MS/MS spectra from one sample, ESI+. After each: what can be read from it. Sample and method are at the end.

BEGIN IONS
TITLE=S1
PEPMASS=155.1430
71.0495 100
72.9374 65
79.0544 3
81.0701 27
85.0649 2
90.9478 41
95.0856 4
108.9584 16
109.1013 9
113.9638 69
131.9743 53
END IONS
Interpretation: C10H19O+; most likely C10H18O as [M+H]+. No structure assigned. Some main peaks are unassigned, so the spectrum may be mixed. RT = 644 s

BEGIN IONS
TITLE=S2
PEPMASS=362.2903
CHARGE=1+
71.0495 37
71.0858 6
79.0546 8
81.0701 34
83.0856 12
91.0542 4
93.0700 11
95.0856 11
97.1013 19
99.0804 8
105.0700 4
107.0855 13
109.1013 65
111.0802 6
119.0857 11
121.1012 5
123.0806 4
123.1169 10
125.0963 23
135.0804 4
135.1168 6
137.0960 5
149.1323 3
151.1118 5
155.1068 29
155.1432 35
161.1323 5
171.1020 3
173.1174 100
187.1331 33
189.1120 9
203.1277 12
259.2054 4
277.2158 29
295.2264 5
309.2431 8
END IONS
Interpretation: Tentatively the lipid FA 19:1;O3 (C19H36O5, [M+NH4]+). Estimated probability 0.63. RT = 643 s.
Peaks: 71.0495 = C4H7O+; 71.0858 = C5H11+; 79.0546 = C6H7+; 81.0701 = C6H9+; 83.0856 = C6H11+; 91.0542 = C7H7+; 93.0700 = C7H9+; 95.0856 = C7H11+; 97.1013 = C7H13+; 99.0804 = C6H11O+; 105.0700 = C8H9+; 107.0855 = C8H11+; 109.1013 = C8H13+; 111.0802 = C7H11O+; 119.0857 = C9H11+; 121.1012 = C9H13+; 123.1169 = C9H15+; 125.0963 = C8H13O+; 135.1168 = C10H15+; 137.0960 = C9H13O+; 151.1118 = C10H15O+; 155.1068 = C9H15O2+; 155.1432 = C10H19O+; 161.1323 = C12H17+; 173.1174 = C9H17O3+; 187.1331 = C10H19O3+; 189.1120 = C9H17O4+; 203.1277 = C10H19O4+; 277.2158 = C18H29O2+ loss of CH11NO3; 295.2264 = C18H31O3+ loss of CH9NO2; 309.2431 = C19H33O3+ loss of 2 H2O + NH3

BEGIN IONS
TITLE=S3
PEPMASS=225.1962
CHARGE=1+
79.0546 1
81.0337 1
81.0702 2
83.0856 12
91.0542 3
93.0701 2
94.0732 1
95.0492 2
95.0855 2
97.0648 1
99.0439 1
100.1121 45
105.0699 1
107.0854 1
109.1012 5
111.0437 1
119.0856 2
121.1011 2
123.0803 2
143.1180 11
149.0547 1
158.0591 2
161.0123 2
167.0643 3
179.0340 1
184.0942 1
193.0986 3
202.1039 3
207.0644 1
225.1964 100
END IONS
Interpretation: [M+H]+ of C13H24N2O; best candidate, uncertain: Dicyclohexylurea, O=C(NC1CCCCC1)NC1CCCCC1. Estimated probability 0.68. RT = 655 s.
Ranked candidates for C13H24N2O [M+H]+: Dicyclohexylurea, O=C(NC1CCCCC1)NC1CCCCC1: 68%; none of these: 32%
Peaks: 81.0702 = C6H9+; 83.0856 = C6H11+; 91.0542 = C7H7+; 93.0701 = C7H9+; 95.0492 = C6H7O+; 95.0855 = C7H11+; 100.1121 = C6H14N+; 109.1012 = C8H13+; 143.1180 = C7H15N2O+ loss of C6H10; 225.1964 = C13H25N2O+ (precursor)

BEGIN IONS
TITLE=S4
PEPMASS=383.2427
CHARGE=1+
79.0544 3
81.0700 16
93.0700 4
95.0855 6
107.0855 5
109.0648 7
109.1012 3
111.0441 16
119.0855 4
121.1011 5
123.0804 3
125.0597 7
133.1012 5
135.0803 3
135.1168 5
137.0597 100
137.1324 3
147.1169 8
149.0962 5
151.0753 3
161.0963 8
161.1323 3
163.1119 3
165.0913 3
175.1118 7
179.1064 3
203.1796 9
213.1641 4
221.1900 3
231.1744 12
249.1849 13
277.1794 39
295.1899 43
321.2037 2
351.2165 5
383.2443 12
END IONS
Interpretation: C21H35O6+; most likely C21H34O6 as [M+H]+. No structure assigned. Estimated probability 0.81. RT = 654 s.
Peaks: 81.0700 = C6H9+; 95.0855 = C7H11+; 107.0855 = C8H11+; 109.0648 = C7H9O+; 111.0441 = C6H7O2+; 119.0855 = C9H11+; 121.1011 = C9H13+; 125.0597 = C7H9O2+; 133.1012 = C10H13+; 135.1168 = C10H15+; 137.0597 = C8H9O2+; 147.1169 = C11H15+; 149.0962 = C10H13O+; 161.0963 = C11H13O+; 175.1118 = C12H15O+; 203.1796 = C15H23+; 231.1744 = C16H23O+; 249.1849 = C16H25O2+; 277.1794 = C17H25O3+; 295.1899 = C17H27O4+ loss of C4H8O2; 351.2165 = C20H31O5+ loss of CH4O; 383.2443 = C21H35O6+ (precursor)

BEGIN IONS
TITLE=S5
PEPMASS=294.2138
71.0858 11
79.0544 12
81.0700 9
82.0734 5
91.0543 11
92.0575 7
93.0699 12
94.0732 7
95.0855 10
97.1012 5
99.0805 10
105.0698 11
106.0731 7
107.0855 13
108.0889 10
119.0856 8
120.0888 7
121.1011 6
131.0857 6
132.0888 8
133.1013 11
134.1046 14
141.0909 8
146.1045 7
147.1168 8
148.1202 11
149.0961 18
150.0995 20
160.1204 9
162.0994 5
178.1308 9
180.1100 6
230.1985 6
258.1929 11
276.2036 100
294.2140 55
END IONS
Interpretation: Ion formula C18H29O3+; adduct and structure open. What was isolated is the M+1 isotope of that ion. RT = 628 s

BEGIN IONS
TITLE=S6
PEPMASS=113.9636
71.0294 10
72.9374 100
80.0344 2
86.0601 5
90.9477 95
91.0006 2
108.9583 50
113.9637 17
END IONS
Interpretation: Likely iron adduct ion: FeC2H4NO+. Estimated probability 0.97. RT = 623 s

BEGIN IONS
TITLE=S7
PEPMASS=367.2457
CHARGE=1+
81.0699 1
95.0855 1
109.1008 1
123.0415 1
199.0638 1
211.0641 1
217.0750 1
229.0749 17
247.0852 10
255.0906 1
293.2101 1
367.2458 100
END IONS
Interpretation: Ion formula probably C19H36NaO5+. This ion alone may not settle the call. RT = 651 s

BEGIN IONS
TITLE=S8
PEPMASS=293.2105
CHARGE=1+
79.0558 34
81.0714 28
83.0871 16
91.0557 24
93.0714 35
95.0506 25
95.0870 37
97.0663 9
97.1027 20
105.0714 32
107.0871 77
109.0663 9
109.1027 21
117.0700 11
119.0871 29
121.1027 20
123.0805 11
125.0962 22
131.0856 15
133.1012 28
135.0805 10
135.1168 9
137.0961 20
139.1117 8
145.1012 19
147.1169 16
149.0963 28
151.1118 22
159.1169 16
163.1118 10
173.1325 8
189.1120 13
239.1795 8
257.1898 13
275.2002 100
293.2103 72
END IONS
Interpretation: Ion formula C18H29O3+; adduct and structure open. This scan alone may not settle the call. RT = 659 s

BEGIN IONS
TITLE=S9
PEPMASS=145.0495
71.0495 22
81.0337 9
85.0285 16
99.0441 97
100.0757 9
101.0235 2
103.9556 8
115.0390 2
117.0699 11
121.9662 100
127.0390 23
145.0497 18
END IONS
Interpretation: Ion formula C6H9O4+; adduct and structure open. Estimated probability 1.00. RT = 646 s.
Peaks: 71.0495 = C4H7O+ loss of C2H2O3; 81.0337 = C5H5O+ loss of CH2O2 + H2O; 85.0285 = C4H5O2+ loss of C2H4O2; 99.0441 = C5H7O2+ loss of CH2O2; 127.0390 = C6H7O3+ loss of H2O; 145.0497 = C6H9O4+ (precursor)

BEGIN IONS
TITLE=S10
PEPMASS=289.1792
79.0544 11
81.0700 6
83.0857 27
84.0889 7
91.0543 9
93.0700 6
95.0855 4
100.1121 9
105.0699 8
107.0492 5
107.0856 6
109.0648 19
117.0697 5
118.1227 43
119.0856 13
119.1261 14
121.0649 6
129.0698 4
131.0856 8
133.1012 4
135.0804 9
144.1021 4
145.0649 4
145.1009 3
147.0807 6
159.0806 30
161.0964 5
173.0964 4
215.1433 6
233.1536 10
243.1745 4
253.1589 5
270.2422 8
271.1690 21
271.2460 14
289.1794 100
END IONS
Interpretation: Ion formula probably C18H25O3+. Estimated probability 0.78. RT = 650 s.
Peaks: 79.0544 = C6H7+; 81.0700 = C6H9+; 83.0857 = C6H11+; 91.0543 = C7H7+; 93.0700 = C7H9+; 95.0855 = C7H11+; 105.0699 = C8H9+; 107.0492 = C7H7O+; 107.0856 = C8H11+; 109.0648 = C7H9O+; 117.0697 = C9H9+; 119.0856 = C9H11+; 121.0649 = C8H9O+; 129.0698 = C10H9+; 131.0856 = C10H11+; 133.1012 = C10H13+; 135.0804 = C9H11O+; 145.0649 = C10H9O+; 145.1009 = C11H13+; 147.0807 = C10H11O+; 159.0806 = C11H11O+; 161.0964 = C11H13O+; 173.0964 = C12H13O+; 215.1433 = C15H19O+ loss of C3H6O2; 233.1536 = C15H21O2+ loss of C3H4O; 243.1745 = C17H23O+ loss of CH2O2; 253.1589 = C18H21O+ loss of 2 H2O; 271.1690 = C18H23O2+ loss of H2O; 289.1794 = C18H25O3+ (precursor)

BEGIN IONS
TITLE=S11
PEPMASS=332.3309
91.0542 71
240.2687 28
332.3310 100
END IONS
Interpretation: Tentatively Benzyl-dimethyl-tetradecylammonium, CCCCCCCCCCCCCC[N+](C)(C)Cc1ccccc1 or a related isomer (C23H42N, [M]+). Class: Benzene and substituted derivatives. Estimated probability 0.63. RT = 651 s.
Ranked candidates: Benzyl-dimethyl-tetradecylammonium, CCCCCCCCCCCCCC[N+](C)(C)Cc1ccccc1 as [M]+: 63%; N-benzylhexadecan-1-amine, CCCCCCCCCCCCCCCCNCc1ccccc1 as [M+H]+: 4%; Piptamine(antibiotic), CCCCCCCCCCCCCCCN(C)Cc1ccccc1 as [M+H]+: 4%; none of these: 29%
Peaks: 91.0542 = C7H7+; 240.2687 = C16H34N+ loss of C7H8; 332.3310 = C23H42N+ (precursor)

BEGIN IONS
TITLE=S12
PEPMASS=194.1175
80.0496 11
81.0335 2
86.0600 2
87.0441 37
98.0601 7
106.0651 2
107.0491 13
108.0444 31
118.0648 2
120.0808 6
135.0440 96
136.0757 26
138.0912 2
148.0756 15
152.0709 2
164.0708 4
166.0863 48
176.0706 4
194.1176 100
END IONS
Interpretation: C11H16NO2+; most likely C11H15NO2 as [M+H]+. No structure assigned. Estimated probability 0.85. RT = 653 s.
Ranked candidates: isoproterenol, CC(C)NCC(O)c1ccc(O)c(O)c1 as [M+H-H2O]+: 5%; 2-phenyl-2-(propylamino)acetic acid, CCCNC(C(=O)O)c1ccccc1 as [M+H]+: 5%; 2-phenyl-2-(propan-2-ylamino)acetic acid, CC(C)NC(C(=O)O)c1ccccc1 as [M+H]+: 3%; none of these: 87%
Peaks: 80.0496 = C5H6N+; 87.0441 = C4H7O2+; 98.0601 = C5H8NO+ loss of C6H8O; 107.0491 = C7H7O+ loss of C4H9NO; 108.0444 = C6H6NO+ loss of C5H10O; 120.0808 = C8H10N+ loss of C3H6O2; 135.0440 = C8H7O2+ loss of C3H9N; 136.0757 = C8H10NO+ loss of C3H6O; 148.0756 = C9H10NO+ loss of C2H6O; 164.0708 = C9H10NO2+ loss of C2H6; 166.0863 = C9H12NO2+ loss of C2H4; 194.1176 = C11H16NO2+ (precursor)

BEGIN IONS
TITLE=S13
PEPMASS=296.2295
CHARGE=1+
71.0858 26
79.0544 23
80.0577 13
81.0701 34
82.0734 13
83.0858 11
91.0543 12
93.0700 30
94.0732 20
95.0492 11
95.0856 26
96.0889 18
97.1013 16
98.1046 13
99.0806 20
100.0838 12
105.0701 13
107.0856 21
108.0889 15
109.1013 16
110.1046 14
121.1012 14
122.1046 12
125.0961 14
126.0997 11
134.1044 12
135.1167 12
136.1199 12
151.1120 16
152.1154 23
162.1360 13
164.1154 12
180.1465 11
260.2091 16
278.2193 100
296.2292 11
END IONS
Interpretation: Ion formula C18H31O3+; adduct and structure open. What was isolated is the M+1 isotope of that ion. RT = 663 s

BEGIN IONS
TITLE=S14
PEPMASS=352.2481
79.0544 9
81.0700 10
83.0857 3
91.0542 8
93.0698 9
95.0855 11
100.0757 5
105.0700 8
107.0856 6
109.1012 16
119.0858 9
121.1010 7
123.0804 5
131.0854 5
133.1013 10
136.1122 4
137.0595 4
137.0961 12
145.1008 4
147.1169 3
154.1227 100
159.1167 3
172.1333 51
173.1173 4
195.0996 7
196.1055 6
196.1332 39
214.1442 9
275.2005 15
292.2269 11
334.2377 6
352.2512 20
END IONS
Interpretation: Ion formula C20H34NO4+; adduct and structure open. This scan alone may not settle the call. Estimated probability 0.96. RT = 662 s.
Peaks: 79.0544 = C6H7+; 81.0700 = C6H9+; 91.0542 = C7H7+; 93.0698 = C7H9+; 95.0855 = C7H11+; 100.0757 = C5H10NO+; 105.0700 = C8H9+; 107.0856 = C8H11+; 109.1012 = C8H13+; 119.0858 = C9H11+; 121.1010 = C9H13+; 123.0804 = C8H11O+; 131.0854 = C10H11+; 133.1013 = C10H13+; 136.1122 = C9H14N+; 137.0961 = C9H13O+; 154.1227 = C9H16NO+; 172.1333 = C9H18NO2+; 173.1173 = C9H17O3+; 196.1332 = C11H18NO2+; 214.1442 = C11H20NO3+; 275.2005 = C18H27O2+ loss of C2H7NO2; 292.2269 = C18H30NO2+ loss of C2H4O2; 334.2377 = C20H32NO3+ loss of H2O; 352.2512 = C20H34NO4+ (precursor)

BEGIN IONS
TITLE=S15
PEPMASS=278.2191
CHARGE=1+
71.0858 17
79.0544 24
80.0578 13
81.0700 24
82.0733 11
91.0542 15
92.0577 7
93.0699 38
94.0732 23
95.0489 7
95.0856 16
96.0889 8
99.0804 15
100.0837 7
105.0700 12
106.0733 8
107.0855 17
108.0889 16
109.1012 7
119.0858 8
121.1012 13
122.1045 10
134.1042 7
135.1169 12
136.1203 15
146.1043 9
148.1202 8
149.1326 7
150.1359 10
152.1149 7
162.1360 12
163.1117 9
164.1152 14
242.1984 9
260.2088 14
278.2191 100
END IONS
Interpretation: Ion formula C18H29O2+; adduct and structure open. What was isolated is the M+1 isotope of that ion. Estimated probability 0.96. RT = 662 s

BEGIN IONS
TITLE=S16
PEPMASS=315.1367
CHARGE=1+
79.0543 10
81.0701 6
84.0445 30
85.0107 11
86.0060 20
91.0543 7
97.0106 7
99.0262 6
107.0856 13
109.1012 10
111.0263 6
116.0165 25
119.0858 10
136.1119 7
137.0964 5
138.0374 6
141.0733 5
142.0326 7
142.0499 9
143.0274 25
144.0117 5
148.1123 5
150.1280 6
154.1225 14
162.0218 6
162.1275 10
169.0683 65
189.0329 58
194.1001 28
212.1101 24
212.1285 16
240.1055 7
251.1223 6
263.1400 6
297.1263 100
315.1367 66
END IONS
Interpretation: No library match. Ranked ion formulas (unconfirmed): C14H23N2O4S+, score 0.82. If right, neutral C14H22N2O4S, [M+H]+. If C14H23N2O4S+: fragments: 297.1263 C14H21N2O3S+, 263.1400 C14H19N2O3+, 251.1223 C13H19N2OS+, 240.1055 C12H18NO2S+, 212.1285 C11H18NO3+, 212.1101 C11H18NOS+, 194.1001 C11H16NS+, 189.0329 C6H9N2O3S+, 169.0683 C9H13OS+, 162.1275 C11H16N+, 162.0218 C5H8NO3S+, 154.1225 C9H16NO+, 150.1280 C10H16N+, 148.1123 C10H14N+, 144.0117 C5H6NO2S+, 143.0274 C5H7N2OS+, 142.0499 C6H8NO3+, 142.0326 C6H8NOS+, 141.0733 C8H13S+, 138.0374 C7H8NS+, 137.0964 C9H13O+, 136.1119 C9H14N+, 119.0858 C9H11+, 116.0165 C4H6NOS+, 111.0263 C6H7S+, 109.1012 C8H13+, 107.0856 C8H11+, 99.0262 C5H7S+, 97.0106 C5H5S+, 91.0543 C7H7+, 86.0060 C3H4NS+, 85.0107 C4H5S+, 84.0445 C4H6NO+, 81.0701 C6H9+, 79.0543 C6H7+. Precursor loses H2O to 297.1263. RT = 657 s

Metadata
Species: Solanum lycopersicum
Instrument: Q Exactive
Material: Seed
Extract: methanol-water (1:1)
Method: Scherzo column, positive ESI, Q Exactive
Title: Tomato Endophyte Positive Mode
